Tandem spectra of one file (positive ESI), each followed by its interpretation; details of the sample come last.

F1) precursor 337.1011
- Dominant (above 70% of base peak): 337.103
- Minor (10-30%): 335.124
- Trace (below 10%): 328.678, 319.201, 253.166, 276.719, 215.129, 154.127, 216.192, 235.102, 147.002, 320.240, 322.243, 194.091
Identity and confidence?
The ion is C18H18NaO5+. Another ion of the same compound would help confirm this. Observed at 6.2 min.

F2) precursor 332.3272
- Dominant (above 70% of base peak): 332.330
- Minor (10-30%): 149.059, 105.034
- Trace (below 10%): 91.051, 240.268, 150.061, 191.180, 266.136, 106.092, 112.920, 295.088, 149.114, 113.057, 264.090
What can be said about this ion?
Ion formula probably C23H42N+. Observed at 6.2 min.

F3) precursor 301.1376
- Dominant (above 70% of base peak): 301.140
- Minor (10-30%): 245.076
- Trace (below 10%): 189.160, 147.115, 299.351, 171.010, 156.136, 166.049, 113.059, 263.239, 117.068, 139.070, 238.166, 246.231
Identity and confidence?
Ion formula probably C16H22NaO4+. This scan alone may not settle the call. Observed at 6.2 min.

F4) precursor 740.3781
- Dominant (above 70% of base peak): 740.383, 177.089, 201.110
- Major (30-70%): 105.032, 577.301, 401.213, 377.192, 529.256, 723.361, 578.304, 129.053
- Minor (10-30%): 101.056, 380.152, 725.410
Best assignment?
Ion formula probably C37H58NO14+. This scan alone may not settle the call. Observed at 6.4 min.
Annotated peaks: 105.032 C7H5O+; 129.053 C6H9O3+; 177.089 C11H13O2+; 201.110 C10H17O4+; 377.192 C21H29O6+; 380.152 C15H26NO10+; 529.256 C26H41O11+; 577.301 C31H45O10+ (loss of C6H13NO4); 578.304 C34H44NO7+ (loss of C3H14O7); 723.361 C37H55O14+ (loss of NH3); 740.383 precursor

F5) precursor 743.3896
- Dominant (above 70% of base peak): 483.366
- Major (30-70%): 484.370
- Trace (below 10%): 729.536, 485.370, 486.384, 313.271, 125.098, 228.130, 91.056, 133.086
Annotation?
Probably PI 25:1;O2, C34H63O15P, as [M+H]+. Observed at 6.5 min.
Annotated peaks: 483.366 C28H51O6+

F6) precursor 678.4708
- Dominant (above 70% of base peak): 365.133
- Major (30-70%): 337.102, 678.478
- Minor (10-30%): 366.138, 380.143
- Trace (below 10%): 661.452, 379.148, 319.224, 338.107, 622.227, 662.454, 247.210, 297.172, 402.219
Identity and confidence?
Ion formula probably C35H68NO11+. This scan alone may not settle the call. Observed at 6.4 min.

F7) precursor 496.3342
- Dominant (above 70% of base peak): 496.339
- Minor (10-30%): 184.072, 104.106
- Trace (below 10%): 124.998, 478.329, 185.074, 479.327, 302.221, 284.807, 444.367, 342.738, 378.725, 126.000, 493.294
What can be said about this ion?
The ion is C24H51NO7P+. Class: Glycerophospholipids. This scan alone may not settle the call. Observed at 5.8 min.
Annotated peaks: 104.106 C5H14NO+; 124.998 C2H6O4P+; 184.072 C5H15NO4P+; 478.329 C24H49NO6P+ (loss of H2O); 496.339 precursor

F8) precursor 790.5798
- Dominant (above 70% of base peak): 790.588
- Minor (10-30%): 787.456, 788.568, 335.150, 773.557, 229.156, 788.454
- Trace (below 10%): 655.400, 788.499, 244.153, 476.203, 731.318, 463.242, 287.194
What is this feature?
Ion formula probably C39H84NO14+. This scan alone may not settle the call. Observed at 6.4 min.

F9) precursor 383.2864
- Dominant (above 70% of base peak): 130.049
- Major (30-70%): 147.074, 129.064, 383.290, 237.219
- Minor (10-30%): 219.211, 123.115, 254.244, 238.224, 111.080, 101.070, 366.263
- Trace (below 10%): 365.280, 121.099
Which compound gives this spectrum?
C21H39N2O4+; most likely C21H38N2O4 as [M+H]+. No structure assigned. Class: Carboxylic acids and derivatives. This scan alone may not settle the call. Observed at 5.9 min.
Annotated peaks: 101.070 C4H9N2O+; 111.080 C7H11O+; 121.099 C9H13+; 123.115 C9H15+; 129.064 C5H9N2O2+; 130.049 C5H8NO3+; 147.074 C5H11N2O3+; 219.211 C16H27+ (loss of C5H12N2O4); 237.219 C16H29O+ (loss of C5H10N2O3); 254.244 C16H32NO+ (loss of C5H7NO3); 365.280 C21H37N2O3+ (loss of H2O); 366.263 C21H36NO4+ (loss of NH3); 383.290 precursor

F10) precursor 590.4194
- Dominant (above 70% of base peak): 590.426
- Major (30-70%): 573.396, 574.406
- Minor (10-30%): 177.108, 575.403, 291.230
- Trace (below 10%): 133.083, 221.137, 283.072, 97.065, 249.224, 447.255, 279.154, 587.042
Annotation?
C31H60NO9+; most likely C31H56O9 as [M+NH4]+. No structure assigned. This scan alone may not settle the call. Observed at 6.4 min.
Structure candidates for C31H56O9 [M+NH4]+, most likely first: 42% CCCCCCCCCc1ccc(OCCOCCOCCOCCOCCOCCOCCOCCO)cc1; 3% CCCCCCC(C)(C)c1ccc(OCCOCCOCCOCCOCCOCCOCCOCCO)cc1; 55% other
Annotated peaks: 97.065 C6H9O+; 279.154 C16H23O4+; 291.230 C19H31O2+; 447.255 C22H39O9+ (loss of C9H21N); 573.396 C31H57O9+ (loss of NH3); 590.426 precursor

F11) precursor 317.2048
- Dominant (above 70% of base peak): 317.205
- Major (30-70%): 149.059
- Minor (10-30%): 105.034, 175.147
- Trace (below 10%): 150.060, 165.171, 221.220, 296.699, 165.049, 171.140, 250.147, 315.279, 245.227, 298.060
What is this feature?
Ion formula probably C18H30NaO3+. Another ion of the same compound would help confirm this. Observed at 6.2 min.
Annotated peaks: 105.034 C7H5O+; 149.059 C9H9O2+ (loss of C9H21NaO); 175.147 C13H19+ (loss of C5H11NaO3); 317.205 precursor

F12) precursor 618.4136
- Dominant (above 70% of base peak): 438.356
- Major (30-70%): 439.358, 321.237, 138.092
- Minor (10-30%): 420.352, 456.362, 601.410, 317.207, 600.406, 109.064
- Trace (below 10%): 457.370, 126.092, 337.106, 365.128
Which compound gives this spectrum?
A weak lead: HexCer 26:2;O4, C32H59NO10, [M+H]+. This scan alone may not settle the call. Observed at 6.2 min.
Annotated peaks: 109.064 C7H9O+; 126.092 C7H12NO+; 138.092 C8H12NO+; 317.207 C20H29O3+; 321.237 C20H33O3+; 438.356 C26H48NO4+ (loss of C6H12O6); 456.362 C26H50NO5+ (loss of C6H10O5); 457.370 C30H49O3+ (loss of C2H11NO7); 600.406 C32H58NO9+ (loss of H2O)

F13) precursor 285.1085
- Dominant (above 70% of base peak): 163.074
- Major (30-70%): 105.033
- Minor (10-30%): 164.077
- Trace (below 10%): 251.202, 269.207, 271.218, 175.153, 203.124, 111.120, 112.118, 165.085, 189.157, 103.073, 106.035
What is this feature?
Tentatively CC(COC(=O)c1ccccc1)OC(=O)c1ccccc1 (C17H16O4, [M+H]+). Class: Benzene and substituted derivatives. Observed at 5.8 min.
Structure candidates for C17H16O4 [M+H]+, most likely first: 66% CC(COC(=O)c1ccccc1)OC(=O)c1ccccc1; 14% 3-benzoyloxypropyl benzoate, O=C(OCCCOC(=O)c1ccccc1)c1ccccc1; 20% other
Annotated peaks: 105.033 C7H5O+ (loss of C10H12O3); 163.074 C10H11O2+ (loss of C7H6O2)

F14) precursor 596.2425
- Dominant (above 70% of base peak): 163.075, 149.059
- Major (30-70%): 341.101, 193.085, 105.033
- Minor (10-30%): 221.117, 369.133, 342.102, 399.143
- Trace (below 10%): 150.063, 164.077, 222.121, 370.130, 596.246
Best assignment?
C32H38NO10+; most likely C32H34O10 as [M+NH4]+. No structure assigned. Observed at 6.5 min.
Annotated peaks: 105.033 C7H5O+; 149.059 C9H9O2+; 163.075 C10H11O2+; 193.085 C11H13O3+; 221.117 C13H17O3+; 341.101 C19H17O6+; 369.133 C21H21O6+; 370.130 C20H20NO6+; 399.143 C22H23O7+ (loss of C10H15NO3); 596.246 precursor

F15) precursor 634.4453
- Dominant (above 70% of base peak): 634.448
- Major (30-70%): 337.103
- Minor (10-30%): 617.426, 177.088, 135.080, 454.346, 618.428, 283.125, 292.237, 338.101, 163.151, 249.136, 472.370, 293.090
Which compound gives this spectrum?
Ion formula probably C33H64NO10+. This scan alone may not settle the call. Observed at 6.4 min.

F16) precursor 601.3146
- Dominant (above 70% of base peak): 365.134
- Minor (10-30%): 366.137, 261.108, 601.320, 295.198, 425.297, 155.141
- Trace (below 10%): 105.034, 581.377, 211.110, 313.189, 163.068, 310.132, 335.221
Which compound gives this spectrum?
Ion formula probably C30H49O12+. This scan alone may not settle the call. Much of the strong signal is not assigned to this ion. Observed at 6.2 min.

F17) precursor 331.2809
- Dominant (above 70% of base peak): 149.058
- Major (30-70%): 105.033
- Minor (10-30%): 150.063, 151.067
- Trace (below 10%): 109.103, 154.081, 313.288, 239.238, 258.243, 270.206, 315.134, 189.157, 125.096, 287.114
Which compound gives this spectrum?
Ion formula probably C19H39O4+. This scan alone may not settle the call. Observed at 5.8 min.

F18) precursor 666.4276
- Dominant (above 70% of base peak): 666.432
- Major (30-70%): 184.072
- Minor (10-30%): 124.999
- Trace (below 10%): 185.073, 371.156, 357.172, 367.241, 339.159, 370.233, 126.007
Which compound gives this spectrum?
A weak lead: PC 25:1;O2, C33H64NO10P, [M+H]+. Observed at 6.4 min.
Annotated peaks: 124.999 C2H6O4P+; 184.072 C5H15NO4P+; 666.432 precursor

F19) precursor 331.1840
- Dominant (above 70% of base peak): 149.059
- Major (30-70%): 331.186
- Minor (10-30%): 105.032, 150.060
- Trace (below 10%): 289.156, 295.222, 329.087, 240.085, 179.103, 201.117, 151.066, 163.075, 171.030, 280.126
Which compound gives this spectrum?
Ion formula probably C18H28NaO4+. This scan alone may not settle the call. Observed at 5.8 min.
Structure candidates for C18H28O4 [M+Na]+, most likely first: 24% 2-(2-heptoxyethoxy)ethyl benzoate, CCCCCCCOCCOCCOC(=O)c1ccccc1; 76% other
Annotated peaks: 149.059 C9H9O2+ (loss of C9H19NaO2); 163.075 C10H11O2+ (loss of C8H17NaO2); 179.103 C9H16NaO2+ (loss of C9H12O2); 331.186 precursor

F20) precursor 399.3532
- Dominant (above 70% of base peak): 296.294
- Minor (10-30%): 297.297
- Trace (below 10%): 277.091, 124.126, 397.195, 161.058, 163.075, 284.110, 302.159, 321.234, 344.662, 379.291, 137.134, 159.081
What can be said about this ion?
Likely pendecamaine, CCCCCCCCCCCCCCCC(=O)NCCC[N+](C)(C)CC(=O)[O-] or a close isomer (C23H46N2O3, [M+H]+). This scan alone may not settle the call. Observed at 5.7 min.
Structure candidates for C23H46N2O3 [M+H]+, most likely first: 74% pendecamaine, CCCCCCCCCCCCCCCC(=O)NCCC[N+](C)(C)CC(=O)[O-]; 26% other
Annotated peaks: 137.134 C10H17+; 159.081 C11H11O+; 163.075 C10H11O2+; 296.294 C19H38NO+ (loss of C4H9NO2)

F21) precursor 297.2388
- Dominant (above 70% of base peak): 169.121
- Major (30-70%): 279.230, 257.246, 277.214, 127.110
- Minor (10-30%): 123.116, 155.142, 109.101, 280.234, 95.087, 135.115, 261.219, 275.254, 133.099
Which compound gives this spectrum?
Ion formula probably C18H33O3+. This scan alone may not settle the call. Observed at 6.3 min.
Annotated peaks: 95.087 C7H11+; 109.101 C8H13+ (loss of C10H20O3); 123.116 C9H15+ (loss of C9H18O3); 127.110 C8H15O+ (loss of C10H18O2); 133.099 C10H13+ (loss of C8H20O3); 135.115 C10H15+ (loss of C8H18O3); 155.142 C10H19O+ (loss of C8H14O2); 169.121 C10H17O2+ (loss of C8H16O); 261.219 C18H29O+ (loss of 2 H2O); 279.230 C18H31O2+ (loss of H2O)

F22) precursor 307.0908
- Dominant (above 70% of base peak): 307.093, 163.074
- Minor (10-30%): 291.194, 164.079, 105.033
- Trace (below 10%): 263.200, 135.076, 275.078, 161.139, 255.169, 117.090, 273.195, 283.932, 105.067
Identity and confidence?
C17H16NaO4+; most likely C17H16O4 as [M+Na]+. No structure assigned. Another ion of the same compound would help confirm this. Observed at 5.8 min.
Annotated peaks: 105.033 C7H5O+; 163.074 C10H11O2+ (loss of C7H5NaO2); 307.093 precursor

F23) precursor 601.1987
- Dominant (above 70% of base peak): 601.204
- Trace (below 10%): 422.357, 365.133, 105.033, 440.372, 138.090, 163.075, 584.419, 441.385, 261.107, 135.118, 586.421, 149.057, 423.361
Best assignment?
Ion formula probably C32H34NaO10+. Another ion of the same compound would help confirm this. Observed at 6.4 min.

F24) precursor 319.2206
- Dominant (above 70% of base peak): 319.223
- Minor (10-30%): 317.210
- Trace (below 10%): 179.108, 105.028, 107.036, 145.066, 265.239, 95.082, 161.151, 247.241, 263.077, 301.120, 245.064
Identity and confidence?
Ion formula probably C18H32NaO3+. Another ion of the same compound would help confirm this. Observed at 6.3 min.

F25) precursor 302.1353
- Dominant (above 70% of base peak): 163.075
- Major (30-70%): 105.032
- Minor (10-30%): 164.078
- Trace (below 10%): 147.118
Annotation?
[M+NH4]+ of C17H16O4, probably CC(COC(=O)c1ccccc1)OC(=O)c1ccccc1. Class: Benzene and substituted derivatives. Observed at 5.8 min.
Structure candidates for C17H16O4 [M+NH4]+, most likely first: 81% CC(COC(=O)c1ccccc1)OC(=O)c1ccccc1; 19% other
Annotated peaks: 105.032 C7H5O+ benzoyl; 163.075 C10H11O2+ (loss of C7H9NO2)

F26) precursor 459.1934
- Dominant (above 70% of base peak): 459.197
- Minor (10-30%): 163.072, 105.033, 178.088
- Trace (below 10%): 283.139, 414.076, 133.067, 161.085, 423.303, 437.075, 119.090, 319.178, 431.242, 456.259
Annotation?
Ion formula probably C23H32NaO8+. Another ion of the same compound would help confirm this. Observed at 6.0 min.

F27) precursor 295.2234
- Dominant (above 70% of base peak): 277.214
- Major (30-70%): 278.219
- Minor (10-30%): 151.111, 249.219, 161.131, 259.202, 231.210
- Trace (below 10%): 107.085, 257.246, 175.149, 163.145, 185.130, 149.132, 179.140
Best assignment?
Ion formula probably C18H31O3+. Observed at 6.2 min.
Annotated peaks: 107.085 C8H11+ (loss of C10H20O3); 149.132 C11H17+ (loss of C7H14O3); 151.111 C10H15O+ (loss of C8H16O2); 161.131 C12H17+ (loss of C6H14O3); 175.149 C13H19+ (loss of C5H12O3); 179.140 C12H19O+ (loss of C6H12O2); 231.210 C17H27+ (loss of CH2O2 + H2O); 249.219 C17H29O+ (loss of CH2O2); 259.202 C18H27O+ (loss of 2 H2O); 277.214 C18H29O2+ (loss of H2O)

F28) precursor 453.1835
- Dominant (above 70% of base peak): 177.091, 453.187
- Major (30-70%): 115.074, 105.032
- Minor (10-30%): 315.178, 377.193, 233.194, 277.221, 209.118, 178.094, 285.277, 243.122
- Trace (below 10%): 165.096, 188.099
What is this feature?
Ion formula probably C24H30NaO7+. Another ion of the same compound would help confirm this. Observed at 6.0 min.
Annotated peaks: 115.074 C6H11O2+; 177.091 C11H13O2+; 209.118 C12H17O3+; 243.122 C12H19O5+; 453.187 precursor

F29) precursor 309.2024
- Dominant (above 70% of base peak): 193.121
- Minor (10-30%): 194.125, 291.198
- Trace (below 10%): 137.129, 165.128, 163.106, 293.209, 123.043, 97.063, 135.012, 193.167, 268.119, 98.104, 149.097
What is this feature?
Ion formula probably C18H29O4+. This scan alone may not settle the call. Observed at 5.7 min.
Annotated peaks: 97.063 C6H9O+; 123.043 C7H7O2+ (loss of C11H22O2); 149.097 C10H13O+ (loss of C8H16O3); 165.128 C11H17O+ (loss of C7H12O3); 193.121 C12H17O2+ (loss of C6H12O2)

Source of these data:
Organism: Homo sapiens
Acquired on: maXis
Study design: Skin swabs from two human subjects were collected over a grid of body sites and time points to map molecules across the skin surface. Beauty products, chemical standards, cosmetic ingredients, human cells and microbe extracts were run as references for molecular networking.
Material: skin swab
Study: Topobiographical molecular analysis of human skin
